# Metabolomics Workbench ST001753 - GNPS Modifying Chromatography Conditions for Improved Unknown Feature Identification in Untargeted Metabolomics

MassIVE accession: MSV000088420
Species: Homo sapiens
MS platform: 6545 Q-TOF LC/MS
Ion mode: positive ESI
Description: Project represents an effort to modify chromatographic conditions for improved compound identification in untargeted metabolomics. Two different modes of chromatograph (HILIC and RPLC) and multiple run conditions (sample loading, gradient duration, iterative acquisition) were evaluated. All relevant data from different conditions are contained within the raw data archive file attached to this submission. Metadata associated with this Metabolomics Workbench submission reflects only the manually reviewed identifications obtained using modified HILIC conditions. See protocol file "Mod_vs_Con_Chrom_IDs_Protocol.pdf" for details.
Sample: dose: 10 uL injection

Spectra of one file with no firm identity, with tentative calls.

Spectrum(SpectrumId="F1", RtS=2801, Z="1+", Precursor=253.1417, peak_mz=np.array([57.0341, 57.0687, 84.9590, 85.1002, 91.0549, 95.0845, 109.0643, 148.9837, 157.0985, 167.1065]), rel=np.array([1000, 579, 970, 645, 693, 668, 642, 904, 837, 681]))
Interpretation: [M+Na]+ of C12H22O4; a weak lead is Dodecanedioic acid, O=C(O)CCCCCCCCCCC(=O)O or something close to it.

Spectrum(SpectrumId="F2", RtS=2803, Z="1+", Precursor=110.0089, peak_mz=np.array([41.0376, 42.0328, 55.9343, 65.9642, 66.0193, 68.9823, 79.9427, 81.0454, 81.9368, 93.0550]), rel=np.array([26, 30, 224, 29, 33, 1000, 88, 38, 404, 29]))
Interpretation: Reads as inorganic or metal-containing ion.

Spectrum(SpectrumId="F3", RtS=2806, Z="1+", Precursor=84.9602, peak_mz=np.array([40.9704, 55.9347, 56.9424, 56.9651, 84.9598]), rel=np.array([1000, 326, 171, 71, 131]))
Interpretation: Reads as inorganic or metal-containing ion.

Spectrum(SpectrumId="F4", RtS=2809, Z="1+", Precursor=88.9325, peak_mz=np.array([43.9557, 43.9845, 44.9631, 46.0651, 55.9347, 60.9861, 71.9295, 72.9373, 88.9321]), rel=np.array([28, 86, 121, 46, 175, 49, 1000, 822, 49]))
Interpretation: Reads as inorganic or metal-containing ion.

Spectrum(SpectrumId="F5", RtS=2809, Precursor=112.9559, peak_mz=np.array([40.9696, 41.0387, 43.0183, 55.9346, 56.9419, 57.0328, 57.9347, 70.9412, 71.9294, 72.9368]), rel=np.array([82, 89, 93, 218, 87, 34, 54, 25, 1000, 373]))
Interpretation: Reads as inorganic or metal-containing ion.

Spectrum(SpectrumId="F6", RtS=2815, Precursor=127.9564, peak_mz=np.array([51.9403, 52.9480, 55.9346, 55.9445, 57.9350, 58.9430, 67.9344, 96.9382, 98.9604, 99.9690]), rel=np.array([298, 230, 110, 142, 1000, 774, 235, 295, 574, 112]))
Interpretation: Reads as inorganic or metal-containing ion.

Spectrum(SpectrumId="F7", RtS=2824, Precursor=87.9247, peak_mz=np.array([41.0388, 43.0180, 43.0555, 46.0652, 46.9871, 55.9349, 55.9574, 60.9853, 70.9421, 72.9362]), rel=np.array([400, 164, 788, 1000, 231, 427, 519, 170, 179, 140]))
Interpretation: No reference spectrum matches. No confident formula.

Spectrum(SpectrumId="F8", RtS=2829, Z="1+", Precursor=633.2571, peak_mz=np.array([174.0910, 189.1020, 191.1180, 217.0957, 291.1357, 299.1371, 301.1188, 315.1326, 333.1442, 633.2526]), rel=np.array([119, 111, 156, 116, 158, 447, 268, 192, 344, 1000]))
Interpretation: Ion formula probably C33H37N4O9+. This spectrum alone may not be enough to confirm it.
Assigned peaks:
  633.2526: C33H37N4O9+ precursor
  333.1442: C17H21N2O5+
  315.1326: C17H19N2O4+
  301.1188: C16H17N2O4+
  299.1371: C14H21NO6+•
  291.1357: C18H17N3O+•
  191.1180: C11H15N2O+
  189.1020: C11H13N2O+
  174.0910: C11H12NO+
